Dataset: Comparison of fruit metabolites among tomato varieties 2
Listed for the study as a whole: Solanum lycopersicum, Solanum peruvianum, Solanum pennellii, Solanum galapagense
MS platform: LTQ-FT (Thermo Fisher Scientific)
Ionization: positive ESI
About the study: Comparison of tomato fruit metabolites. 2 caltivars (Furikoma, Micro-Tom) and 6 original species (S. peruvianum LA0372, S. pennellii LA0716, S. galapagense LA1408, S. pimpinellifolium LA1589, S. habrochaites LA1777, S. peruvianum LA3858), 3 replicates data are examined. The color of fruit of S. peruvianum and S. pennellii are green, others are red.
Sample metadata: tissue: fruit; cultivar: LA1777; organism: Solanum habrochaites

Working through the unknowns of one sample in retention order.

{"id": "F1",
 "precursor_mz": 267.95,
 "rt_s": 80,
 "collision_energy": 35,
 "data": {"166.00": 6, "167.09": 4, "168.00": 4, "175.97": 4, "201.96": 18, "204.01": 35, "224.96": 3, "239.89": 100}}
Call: Likely inorganic or metal-containing ion. This scan alone may not settle the call. (p = 0.78)

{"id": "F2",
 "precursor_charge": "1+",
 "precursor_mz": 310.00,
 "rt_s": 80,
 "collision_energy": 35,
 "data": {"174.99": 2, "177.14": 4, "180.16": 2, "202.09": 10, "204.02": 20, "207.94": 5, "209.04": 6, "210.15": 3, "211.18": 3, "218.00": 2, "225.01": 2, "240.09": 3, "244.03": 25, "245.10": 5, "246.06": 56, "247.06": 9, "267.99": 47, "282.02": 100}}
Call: Likely inorganic or metal-containing ion. This scan alone may not settle the call. (p = 0.78)

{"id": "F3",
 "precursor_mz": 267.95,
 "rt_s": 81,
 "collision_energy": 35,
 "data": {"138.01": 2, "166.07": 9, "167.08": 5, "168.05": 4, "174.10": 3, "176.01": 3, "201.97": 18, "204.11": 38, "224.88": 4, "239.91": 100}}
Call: Likely inorganic or metal-containing ion. This scan alone may not settle the call. (p = 0.78)

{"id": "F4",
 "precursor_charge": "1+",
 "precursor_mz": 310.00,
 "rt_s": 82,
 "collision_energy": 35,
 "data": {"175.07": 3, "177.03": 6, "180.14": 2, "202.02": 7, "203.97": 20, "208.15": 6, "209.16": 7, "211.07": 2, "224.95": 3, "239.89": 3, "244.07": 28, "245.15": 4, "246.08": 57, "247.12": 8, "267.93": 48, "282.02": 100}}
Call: Likely inorganic or metal-containing ion. This scan alone may not settle the call. (p = 0.78)

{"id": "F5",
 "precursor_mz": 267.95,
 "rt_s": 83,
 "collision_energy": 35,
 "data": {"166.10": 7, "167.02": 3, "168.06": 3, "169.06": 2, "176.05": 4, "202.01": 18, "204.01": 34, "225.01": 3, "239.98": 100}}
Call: Likely inorganic or metal-containing ion. This scan alone may not settle the call. (p = 0.78)

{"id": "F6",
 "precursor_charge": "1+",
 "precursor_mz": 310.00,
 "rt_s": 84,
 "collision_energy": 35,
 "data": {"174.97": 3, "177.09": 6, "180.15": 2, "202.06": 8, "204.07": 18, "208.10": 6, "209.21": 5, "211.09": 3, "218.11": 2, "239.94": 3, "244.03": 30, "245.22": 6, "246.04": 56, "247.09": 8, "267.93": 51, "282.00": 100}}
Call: Likely inorganic or metal-containing ion. This scan alone may not settle the call. (p = 0.78)

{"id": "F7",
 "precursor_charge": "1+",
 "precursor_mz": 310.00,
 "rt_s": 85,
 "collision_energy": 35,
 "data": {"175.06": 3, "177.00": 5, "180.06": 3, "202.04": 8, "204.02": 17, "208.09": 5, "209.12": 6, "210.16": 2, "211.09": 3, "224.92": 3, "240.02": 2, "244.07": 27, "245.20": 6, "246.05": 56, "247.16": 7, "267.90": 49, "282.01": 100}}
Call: Likely inorganic or metal-containing ion. This scan alone may not settle the call. (p = 0.78)

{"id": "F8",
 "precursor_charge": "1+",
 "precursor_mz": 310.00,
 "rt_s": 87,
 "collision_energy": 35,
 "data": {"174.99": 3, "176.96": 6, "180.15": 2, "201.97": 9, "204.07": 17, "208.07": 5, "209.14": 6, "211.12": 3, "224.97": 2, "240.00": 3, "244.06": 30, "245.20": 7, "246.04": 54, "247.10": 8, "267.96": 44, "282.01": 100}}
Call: Likely inorganic or metal-containing ion. This scan alone may not settle the call. (p = 0.78)

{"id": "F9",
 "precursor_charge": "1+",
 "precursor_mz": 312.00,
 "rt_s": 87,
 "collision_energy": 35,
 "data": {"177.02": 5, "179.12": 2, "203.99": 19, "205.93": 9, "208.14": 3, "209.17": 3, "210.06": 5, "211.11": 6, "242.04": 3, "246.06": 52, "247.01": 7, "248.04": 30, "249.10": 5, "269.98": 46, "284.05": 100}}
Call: Likely inorganic or metal-containing ion. This scan alone may not settle the call. (p = 0.78)

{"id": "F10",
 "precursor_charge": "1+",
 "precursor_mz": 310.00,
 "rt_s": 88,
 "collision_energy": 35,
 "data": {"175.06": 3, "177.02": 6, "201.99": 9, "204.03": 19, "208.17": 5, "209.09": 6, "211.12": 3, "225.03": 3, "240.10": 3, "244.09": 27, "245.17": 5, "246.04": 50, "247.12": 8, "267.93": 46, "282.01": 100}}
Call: Likely inorganic or metal-containing ion. This scan alone may not settle the call. (p = 0.78)

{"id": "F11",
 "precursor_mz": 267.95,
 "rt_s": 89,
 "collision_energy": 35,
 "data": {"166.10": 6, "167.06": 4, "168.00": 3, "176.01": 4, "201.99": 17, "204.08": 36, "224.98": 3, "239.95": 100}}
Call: Likely inorganic or metal-containing ion. This scan alone may not settle the call. (p = 0.78)

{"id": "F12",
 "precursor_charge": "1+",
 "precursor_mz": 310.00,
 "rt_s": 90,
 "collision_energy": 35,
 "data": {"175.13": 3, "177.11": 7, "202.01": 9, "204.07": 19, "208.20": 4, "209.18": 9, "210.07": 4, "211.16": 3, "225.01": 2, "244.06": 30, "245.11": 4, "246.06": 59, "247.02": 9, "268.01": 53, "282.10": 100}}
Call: Likely inorganic or metal-containing ion. This scan alone may not settle the call. (p = 0.78)

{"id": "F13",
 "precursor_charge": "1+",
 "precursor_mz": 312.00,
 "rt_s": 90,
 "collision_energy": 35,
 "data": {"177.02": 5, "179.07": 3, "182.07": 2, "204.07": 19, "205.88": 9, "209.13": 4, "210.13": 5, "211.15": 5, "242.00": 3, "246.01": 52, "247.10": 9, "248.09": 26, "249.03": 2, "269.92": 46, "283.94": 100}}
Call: Likely inorganic or metal-containing ion. This scan alone may not settle the call. (p = 0.78)

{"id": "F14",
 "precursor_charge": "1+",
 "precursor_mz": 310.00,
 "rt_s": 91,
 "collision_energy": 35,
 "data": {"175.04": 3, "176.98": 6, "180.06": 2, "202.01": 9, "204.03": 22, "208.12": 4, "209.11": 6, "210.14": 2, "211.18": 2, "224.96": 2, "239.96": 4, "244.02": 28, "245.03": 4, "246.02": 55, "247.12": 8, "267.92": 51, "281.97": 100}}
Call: Likely inorganic or metal-containing ion. This scan alone may not settle the call. (p = 0.78)

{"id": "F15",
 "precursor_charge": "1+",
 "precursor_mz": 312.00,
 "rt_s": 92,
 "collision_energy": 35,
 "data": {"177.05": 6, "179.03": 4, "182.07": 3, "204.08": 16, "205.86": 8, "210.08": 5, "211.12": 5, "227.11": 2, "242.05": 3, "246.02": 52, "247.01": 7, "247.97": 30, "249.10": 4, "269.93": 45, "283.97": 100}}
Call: Likely inorganic or metal-containing ion. This scan alone may not settle the call. (p = 0.78)

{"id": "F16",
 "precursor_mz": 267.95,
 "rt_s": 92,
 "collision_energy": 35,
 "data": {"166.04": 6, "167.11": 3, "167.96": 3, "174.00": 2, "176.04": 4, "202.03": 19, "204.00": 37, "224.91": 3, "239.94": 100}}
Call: Likely inorganic or metal-containing ion. This scan alone may not settle the call. (p = 0.78)

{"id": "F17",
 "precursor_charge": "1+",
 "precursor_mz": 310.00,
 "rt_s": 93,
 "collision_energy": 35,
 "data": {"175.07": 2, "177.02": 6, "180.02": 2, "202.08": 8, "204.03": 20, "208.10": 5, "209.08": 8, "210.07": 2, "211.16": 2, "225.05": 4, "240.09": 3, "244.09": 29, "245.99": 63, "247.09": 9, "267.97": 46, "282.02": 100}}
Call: Likely inorganic or metal-containing ion. This scan alone may not settle the call. (p = 0.78)

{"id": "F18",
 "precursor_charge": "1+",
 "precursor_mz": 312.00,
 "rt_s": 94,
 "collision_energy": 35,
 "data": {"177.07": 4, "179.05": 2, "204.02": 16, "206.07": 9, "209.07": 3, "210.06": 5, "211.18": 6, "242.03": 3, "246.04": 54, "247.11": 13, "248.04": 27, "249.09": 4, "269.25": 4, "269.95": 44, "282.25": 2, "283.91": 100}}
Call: Likely inorganic or metal-containing ion. This scan alone may not settle the call. (p = 0.78)

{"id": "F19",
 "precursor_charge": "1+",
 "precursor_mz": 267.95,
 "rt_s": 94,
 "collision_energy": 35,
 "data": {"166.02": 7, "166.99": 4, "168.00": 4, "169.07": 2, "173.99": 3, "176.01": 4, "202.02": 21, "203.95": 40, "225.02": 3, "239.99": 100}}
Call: Likely inorganic or metal-containing ion. This scan alone may not settle the call. (p = 0.78)

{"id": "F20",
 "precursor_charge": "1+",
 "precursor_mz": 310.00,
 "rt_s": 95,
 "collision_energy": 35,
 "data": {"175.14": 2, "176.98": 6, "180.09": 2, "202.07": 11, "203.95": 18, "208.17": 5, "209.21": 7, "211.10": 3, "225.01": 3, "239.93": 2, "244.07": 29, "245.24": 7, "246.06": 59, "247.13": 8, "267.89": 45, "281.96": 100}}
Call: Likely inorganic or metal-containing ion. This scan alone may not settle the call. (p = 0.78)

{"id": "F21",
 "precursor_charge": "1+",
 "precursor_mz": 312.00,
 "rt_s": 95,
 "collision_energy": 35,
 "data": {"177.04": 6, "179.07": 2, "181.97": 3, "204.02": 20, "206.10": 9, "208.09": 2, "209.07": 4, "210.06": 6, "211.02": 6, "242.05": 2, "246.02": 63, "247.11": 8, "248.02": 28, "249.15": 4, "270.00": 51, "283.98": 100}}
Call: Likely inorganic or metal-containing ion. This scan alone may not settle the call. (p = 0.78)

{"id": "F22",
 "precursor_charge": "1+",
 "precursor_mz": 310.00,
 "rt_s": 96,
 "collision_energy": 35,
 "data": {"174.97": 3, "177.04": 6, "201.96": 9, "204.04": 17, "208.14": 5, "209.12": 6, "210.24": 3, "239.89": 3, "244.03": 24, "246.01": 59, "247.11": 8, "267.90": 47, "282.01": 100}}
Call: Likely inorganic or metal-containing ion. This scan alone may not settle the call. (p = 0.78)
